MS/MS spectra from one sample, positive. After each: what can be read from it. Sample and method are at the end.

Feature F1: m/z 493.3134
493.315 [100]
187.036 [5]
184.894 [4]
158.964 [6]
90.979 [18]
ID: Tentatively CC(C)(C)CC(C)(C)c1ccc(OCCOCCOCCOCCOCCOCCO)cc1 (C26H46O7, [M+Na]+). Likely class: Benzene and substituted derivatives. This ion alone may not settle the call. (p = 0.59). RT 12.0 min.

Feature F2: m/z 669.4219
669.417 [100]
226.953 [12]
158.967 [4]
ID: Ion formula probably C34H62NaO11+. This ion alone may not settle the call. RT 11.9 min.

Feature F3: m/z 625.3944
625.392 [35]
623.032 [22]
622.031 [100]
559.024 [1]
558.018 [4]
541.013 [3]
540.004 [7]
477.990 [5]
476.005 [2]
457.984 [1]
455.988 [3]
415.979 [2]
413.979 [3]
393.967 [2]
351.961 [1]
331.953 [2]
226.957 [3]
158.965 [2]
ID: Ion formula C32H58NaO10+; adduct and structure open. This ion alone may not settle the call. Much of the strong signal is not assigned to this ion. RT 12.0 min.

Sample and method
Instrument: maXis
This injection: method: C18 RP-UHPLC, Bruker maXis Impact; run type: blank
Project: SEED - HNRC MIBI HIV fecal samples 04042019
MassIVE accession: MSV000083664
